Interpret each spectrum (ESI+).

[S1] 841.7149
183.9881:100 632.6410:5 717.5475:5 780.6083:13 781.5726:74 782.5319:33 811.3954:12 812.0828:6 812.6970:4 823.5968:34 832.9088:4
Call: Ion formula C49H98N2O6P+; adduct and structure open. This scan alone may not settle the call. Some main peaks are unassigned, so the spectrum may be mixed. RT = 24.3 min

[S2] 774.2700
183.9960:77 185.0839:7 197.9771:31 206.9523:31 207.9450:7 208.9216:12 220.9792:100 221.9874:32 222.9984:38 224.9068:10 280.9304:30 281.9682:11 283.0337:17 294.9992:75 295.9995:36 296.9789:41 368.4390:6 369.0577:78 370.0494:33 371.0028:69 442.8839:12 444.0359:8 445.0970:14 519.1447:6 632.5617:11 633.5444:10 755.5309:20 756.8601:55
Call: Likely siloxane background ion. This scan alone may not settle the call. (p = 0.93). RT = 23.7 min

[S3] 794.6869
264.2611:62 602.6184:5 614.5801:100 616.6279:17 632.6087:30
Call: Probably HexCer 42:1;O2, C48H93NO8, as [M+H-H2O]+. This scan alone may not settle the call. (p = 0.85). RT = 24.3 min.
Annotated peaks: 614.5801 = C45H74+•

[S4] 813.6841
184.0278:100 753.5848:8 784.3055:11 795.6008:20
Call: Likely formula C47H93N2O6P ([M+H]+, ion C47H94N2O6P+). This scan alone may not settle the call. (p = 0.79). RT = 23.9 min

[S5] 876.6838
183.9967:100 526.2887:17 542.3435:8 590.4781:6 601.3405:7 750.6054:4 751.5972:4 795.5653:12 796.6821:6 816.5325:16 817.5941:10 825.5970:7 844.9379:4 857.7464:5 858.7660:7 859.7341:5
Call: Best ion formula, uncertain: C52H95NO7P+. This scan alone may not settle the call. Some main peaks are unassigned, so the spectrum may be mixed. RT = 23.8 min

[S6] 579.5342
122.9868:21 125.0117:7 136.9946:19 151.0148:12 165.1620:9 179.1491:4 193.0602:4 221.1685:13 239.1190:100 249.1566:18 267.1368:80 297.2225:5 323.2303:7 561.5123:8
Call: Ion formula C37H71O4+; adduct and structure open. This scan alone may not settle the call. RT = 24.1 min

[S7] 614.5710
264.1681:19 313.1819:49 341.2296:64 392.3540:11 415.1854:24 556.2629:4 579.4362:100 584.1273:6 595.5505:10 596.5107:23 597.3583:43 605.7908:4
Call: Best ion formula, uncertain: C37H76NO5+. RT = 24.1 min

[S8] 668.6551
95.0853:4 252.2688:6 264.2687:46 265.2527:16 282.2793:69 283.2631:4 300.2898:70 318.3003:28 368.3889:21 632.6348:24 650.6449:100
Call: Probably Cer 42:0;O3, C42H85NO4, as [M+H]+. (p = 0.72). RT = 24.7 min.
Annotated peaks: 95.0853 = C7H11+ | 252.2688 = C17H34N+ | 264.2687 = C18H34N+ | 265.2527 = C18H33O+ | 282.2793 = C18H36NO+ | 283.2631 = C18H35O2+ | 300.2898 = C18H38NO2+ | 318.3003 = C18H40NO3+ | 368.3889 = C24H50NO+ | 632.6348 = C42H82NO2+ (loss of 2 H2O) | 650.6449 = C42H84NO3+ (loss of H2O)

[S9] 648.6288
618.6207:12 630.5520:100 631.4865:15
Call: Ion formula C42H82NO3+; adduct and structure open. This scan alone may not settle the call. Some main peaks are unassigned, so the spectrum may be mixed. RT = 24.6 min

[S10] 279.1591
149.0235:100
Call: Likely formula C16H22O4 ([M+H]+, ion C16H23O4+). (p = 0.83). RT = 23.6 min.
Annotated peaks: 149.0235 = C8H5O3+
Candidates for C16H22O4 [M+H]+, with the chance of each: Dibutyl phthalate, CCCCOC(=O)c1ccccc1C(=O)OCCCC: 27% | Diisobutyl phthalate, CC(C)COC(=O)c1ccccc1C(=O)OCC(C)C: 7% | Octyl hydrogen phthalate, CCCCCCCCOC(=O)c1ccccc1C(=O)O: 6% | not listed: 60%

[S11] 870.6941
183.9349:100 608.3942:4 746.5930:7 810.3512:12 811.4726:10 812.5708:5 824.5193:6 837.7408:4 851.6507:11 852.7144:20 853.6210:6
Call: Best ion formula, uncertain: C50H97NO8P+. RT = 24.7 min

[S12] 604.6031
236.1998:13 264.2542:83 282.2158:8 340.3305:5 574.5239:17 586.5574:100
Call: Ion formula C40H78NO2+; adduct and structure open. This scan alone may not settle the call. Some main peaks are unassigned, so the spectrum may be mixed. RT = 24.4 min

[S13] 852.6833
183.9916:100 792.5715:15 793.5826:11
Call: Best ion formula, uncertain: C50H95NO7P+. This scan alone may not settle the call. (p = 0.81). RT = 24.2 min.
Annotated peaks: 183.9916 = C7H5O4P+•

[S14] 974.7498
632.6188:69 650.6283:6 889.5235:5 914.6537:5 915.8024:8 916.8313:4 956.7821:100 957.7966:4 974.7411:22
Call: Best ion formula, uncertain: C54H104NO13+. This scan alone may not settle the call. RT = 23.9 min

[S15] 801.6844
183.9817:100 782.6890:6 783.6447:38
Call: Best ion formula, uncertain: C46H94N2O6P+. This scan alone may not settle the call. Some main peaks are unassigned, so the spectrum may be mixed. RT = 24.9 min

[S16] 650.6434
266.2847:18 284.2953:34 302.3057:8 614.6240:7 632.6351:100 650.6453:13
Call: A weak lead: Cer 42:1;O2, C42H83NO3, [M+H]+. (p = 0.67). RT = 24.6 min.
Annotated peaks: 266.2847 = C18H36N+ | 284.2953 = C18H38NO+ | 302.3057 = C18H40NO2+ | 614.6240 = C42H80NO+ (loss of 2 H2O) | 632.6351 = C42H82NO2+ (loss of H2O) | 650.6453 = C42H84NO3+ (precursor)

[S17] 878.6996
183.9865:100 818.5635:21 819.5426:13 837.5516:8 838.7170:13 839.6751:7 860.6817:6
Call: Best ion formula, uncertain: C52H97NO7P+. This scan alone may not settle the call. RT = 24.3 min

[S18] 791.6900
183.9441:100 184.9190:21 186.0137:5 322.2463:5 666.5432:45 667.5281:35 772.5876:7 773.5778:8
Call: Best ion formula, uncertain: C45H94N2O6P+. What was isolated is the M+2 isotope of that ion. RT = 23.7 min

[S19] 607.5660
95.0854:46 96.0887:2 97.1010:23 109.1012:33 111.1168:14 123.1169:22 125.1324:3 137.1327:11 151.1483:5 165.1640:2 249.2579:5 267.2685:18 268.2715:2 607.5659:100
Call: Ion formula C39H75O4+; adduct and structure open. (p = 1.00). RT = 24.9 min.
Annotated peaks: 95.0854 = C7H11+ | 97.1010 = C7H13+ | 109.1012 = C8H13+ | 111.1168 = C8H15+ | 123.1169 = C9H15+ | 125.1324 = C9H17+ | 137.1327 = C10H17+ | 151.1483 = C11H19+ | 165.1640 = C12H21+ | 249.2579 = C18H33+ | 267.2685 = C18H35O+ | 607.5659 = C39H75O4+ (precursor)

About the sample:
Organism or sample type: Homo sapiens
Instrument: LTQ Velos ETD
Sample: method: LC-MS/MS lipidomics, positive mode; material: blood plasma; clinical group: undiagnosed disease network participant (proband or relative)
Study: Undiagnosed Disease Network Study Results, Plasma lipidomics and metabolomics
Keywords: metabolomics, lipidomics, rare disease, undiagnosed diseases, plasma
